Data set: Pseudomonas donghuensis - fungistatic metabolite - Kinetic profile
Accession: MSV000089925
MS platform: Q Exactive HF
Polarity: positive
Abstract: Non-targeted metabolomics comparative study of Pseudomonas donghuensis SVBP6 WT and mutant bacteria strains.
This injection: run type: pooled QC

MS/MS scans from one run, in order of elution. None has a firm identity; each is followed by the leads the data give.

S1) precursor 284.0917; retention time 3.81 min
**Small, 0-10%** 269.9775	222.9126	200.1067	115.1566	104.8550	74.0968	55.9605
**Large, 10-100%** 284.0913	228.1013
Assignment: Tentative composition C16H14NO4+. Confidence 0.82.
Assigned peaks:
- 284.0913 precursor
- 228.1013 C14H14NO2+
- 200.1067 C13H14NO+

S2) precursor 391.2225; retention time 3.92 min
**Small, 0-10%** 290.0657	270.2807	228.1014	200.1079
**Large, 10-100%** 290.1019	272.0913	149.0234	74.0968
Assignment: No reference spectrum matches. Ranked ion formulas (unconfirmed): C21H31N2O5+ (56% of fragment height). Fragments with one fitting formula: 74.0968 C4H12N+.

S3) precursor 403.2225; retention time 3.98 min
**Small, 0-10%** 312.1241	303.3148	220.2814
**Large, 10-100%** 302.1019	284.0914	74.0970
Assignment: Tentative composition C22H31N2O5+. Some main peaks are unassigned, so the spectrum may be mixed.

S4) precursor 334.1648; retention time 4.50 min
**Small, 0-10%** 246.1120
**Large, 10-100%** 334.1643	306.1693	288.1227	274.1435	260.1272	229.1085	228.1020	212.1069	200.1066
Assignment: Ion C18H24NO5+, likely [M+H]+ of C18H23NO5; structure open. Confidence 0.85.
Assigned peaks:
- 334.1643 precursor
- 306.1693 C17H24NO4+
- 288.1227 C16H18NO4+
- 274.1435 C16H20NO3+
- 260.1272 C15H18NO3+
- 246.1120 C14H16NO3+
- 228.1020 C14H14NO2+
- 212.1069 C14H14NO+
- 200.1066 C13H14NO+

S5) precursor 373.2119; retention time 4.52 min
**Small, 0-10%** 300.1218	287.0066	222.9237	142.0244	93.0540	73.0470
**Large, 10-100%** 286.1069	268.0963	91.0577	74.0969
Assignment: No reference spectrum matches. Ranked ion formulas (unconfirmed): C21H29N2O4+ (29% of fragment height). Fragments with one fitting formula: 74.0969 C4H12N+.

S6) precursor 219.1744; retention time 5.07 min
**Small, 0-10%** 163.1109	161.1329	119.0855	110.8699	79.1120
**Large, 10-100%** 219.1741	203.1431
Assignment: Ion C15H23O+, likely [M+H]+ of C15H22O; structure open. Confidence 0.89.
Assigned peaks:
- 219.1741 precursor
- 203.1431 C14H19O+
- 163.1109 C11H15O+
- 161.1329 C12H17+
- 119.0855 C9H11+
Structure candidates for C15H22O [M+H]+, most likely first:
- 3,5-Di-tert-butylbenzaldehyde, CC(C)(C)c1cc(C=O)cc(C(C)(C)C)c1 (31%)
- none of these (69%)

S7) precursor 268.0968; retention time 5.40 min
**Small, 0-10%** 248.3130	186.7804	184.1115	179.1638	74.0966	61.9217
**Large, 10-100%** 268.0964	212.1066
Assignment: Tentative composition C16H14NO3+. Confidence 0.83.
Assigned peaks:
- 268.0964 precursor
- 212.1066 C14H14NO+
- 184.1115 C13H14N+
Structure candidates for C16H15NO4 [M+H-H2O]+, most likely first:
- Coumarin 343, O=C(O)c1cc2cc3c4c(c2oc1=O)CCCN4CCC3 (30%)
- none of these (70%)

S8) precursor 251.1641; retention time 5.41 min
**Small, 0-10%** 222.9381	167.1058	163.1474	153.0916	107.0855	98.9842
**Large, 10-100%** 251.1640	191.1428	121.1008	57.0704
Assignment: Ion C15H23O3+, likely [M+H]+ of C15H22O3; structure open. Confidence 0.72.
Assigned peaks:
- 251.1640 precursor
- 191.1428 C13H19O+
- 167.1058 C10H15O2+
- 163.1474 C12H19+
- 153.0916 C9H13O2+
- 121.1008 C9H13+
- 107.0855 C8H11+
- 57.0704 C4H9+

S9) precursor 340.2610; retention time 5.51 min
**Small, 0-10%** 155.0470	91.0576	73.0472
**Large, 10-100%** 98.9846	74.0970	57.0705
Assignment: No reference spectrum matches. No formula scored well. Fragments with one fitting formula: 74.0970 C4H12N+, 57.0705 C4H9+.

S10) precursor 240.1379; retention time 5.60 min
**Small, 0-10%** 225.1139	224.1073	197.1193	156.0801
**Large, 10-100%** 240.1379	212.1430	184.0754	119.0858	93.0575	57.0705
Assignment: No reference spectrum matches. Ranked ion formulas (unconfirmed): C16H18NO+ (54% of fragment height). The first would be C16H17NO as [M+H]+. Assuming C16H18NO+: fragment formulas: 224.1073 C15H14NO+, 212.1430 C15H18N+, 184.0754 C12H10NO+, 156.0801 C11H10N+, 119.0858 C9H11+, 57.0705 C4H9+. Mass differences fit CO to 212.1430, C4H8 to 184.0754.

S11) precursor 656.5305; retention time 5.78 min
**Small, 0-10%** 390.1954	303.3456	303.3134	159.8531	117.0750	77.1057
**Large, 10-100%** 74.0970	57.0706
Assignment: Tentative composition C34H74NO10+. A better scan would help confirm this. Confidence 0.79.
Assigned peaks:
- 57.0706 C4H9+

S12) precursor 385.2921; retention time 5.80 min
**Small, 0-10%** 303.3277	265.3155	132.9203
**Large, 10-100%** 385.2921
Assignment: Ion formula C20H42NaO5+; adduct and structure open. This ion alone may not settle the call.

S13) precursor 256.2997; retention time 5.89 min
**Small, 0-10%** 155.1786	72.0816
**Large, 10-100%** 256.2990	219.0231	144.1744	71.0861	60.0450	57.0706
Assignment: Ion formula C17H38N+; adduct and structure open. Class: Organonitrogen compounds. Confidence 1.00.
Assigned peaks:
- 256.2990 precursor
- 155.1786 C11H23+
- 144.1744 C9H22N+
- 72.0816 C4H10N+
- 71.0861 C5H11+
- 57.0706 C4H9+

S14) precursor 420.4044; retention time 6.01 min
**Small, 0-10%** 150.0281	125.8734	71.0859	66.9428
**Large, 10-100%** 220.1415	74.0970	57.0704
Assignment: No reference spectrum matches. No formula scored well. Fragments with one fitting formula: 74.0970 C4H12N+, 71.0859 C5H11+, 57.0704 C4H9+.

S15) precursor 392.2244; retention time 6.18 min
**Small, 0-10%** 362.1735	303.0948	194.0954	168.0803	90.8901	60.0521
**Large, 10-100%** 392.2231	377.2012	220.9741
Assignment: [M+H]+ of C24H30N3P, probably CN(C)c1ccc(P(c2ccc(N(C)C)cc2)c2ccc(N(C)C)cc2)cc1. Confidence 0.70.
Assigned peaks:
- 392.2231 precursor
- 377.2012 C23H28N3P+•
Structure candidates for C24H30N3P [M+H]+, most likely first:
- CN(C)c1ccc(P(c2ccc(N(C)C)cc2)c2ccc(N(C)C)cc2)cc1 (70%)
- none of these (30%)

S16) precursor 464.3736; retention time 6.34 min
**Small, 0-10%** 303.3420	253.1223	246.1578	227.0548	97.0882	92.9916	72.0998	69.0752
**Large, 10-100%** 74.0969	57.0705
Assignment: Tentative composition C28H50NO4+. Confidence 0.74.
Assigned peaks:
- 74.0969 C4H12N+
- 57.0705 C4H9+

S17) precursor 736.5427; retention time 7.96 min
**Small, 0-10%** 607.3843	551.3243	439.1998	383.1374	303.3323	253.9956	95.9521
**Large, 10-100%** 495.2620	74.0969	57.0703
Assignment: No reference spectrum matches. No formula scored well. Fragments with one fitting formula: 74.0969 C4H12N+, 57.0703 C4H9+.

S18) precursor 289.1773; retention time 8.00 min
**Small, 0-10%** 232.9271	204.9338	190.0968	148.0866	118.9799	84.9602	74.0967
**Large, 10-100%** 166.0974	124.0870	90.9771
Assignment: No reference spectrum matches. Ranked ion formulas (unconfirmed): C14H21N6O+ (59% of fragment height). Fragments with one fitting formula: 166.0974 C8H12N3O+, 124.0870 C6H10N3+.

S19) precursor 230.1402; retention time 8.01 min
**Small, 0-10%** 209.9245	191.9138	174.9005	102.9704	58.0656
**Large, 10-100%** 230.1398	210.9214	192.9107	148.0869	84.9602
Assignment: Tentative composition C12H16N5+.

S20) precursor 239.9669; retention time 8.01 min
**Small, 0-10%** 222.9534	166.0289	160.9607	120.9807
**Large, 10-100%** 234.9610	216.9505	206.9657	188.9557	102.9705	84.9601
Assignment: Reads as inorganic or metal-containing ion. Confidence 0.80.

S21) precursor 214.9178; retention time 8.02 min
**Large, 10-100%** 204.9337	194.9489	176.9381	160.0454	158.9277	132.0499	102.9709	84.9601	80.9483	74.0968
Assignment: Reads as inorganic or metal-containing ion. Confidence 0.80.

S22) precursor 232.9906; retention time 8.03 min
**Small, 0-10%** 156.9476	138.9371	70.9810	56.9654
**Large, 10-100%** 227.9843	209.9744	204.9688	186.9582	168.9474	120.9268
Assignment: Reads as inorganic or metal-containing ion. Confidence 0.80.

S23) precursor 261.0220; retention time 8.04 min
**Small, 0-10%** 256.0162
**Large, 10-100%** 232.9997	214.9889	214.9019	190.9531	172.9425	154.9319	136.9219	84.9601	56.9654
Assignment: Reads as inorganic or metal-containing ion. Confidence 0.80.

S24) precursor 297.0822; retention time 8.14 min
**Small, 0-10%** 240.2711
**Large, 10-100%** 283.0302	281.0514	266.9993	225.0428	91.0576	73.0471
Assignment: Probably not a sample metabolite as such: iron adduct ion, FeC10H25O4S+. Confidence 0.68.

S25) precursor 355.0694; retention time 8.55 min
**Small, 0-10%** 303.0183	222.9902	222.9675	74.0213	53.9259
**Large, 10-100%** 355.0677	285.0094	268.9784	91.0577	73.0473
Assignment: Reads as siloxane background ion. Confidence 0.95.
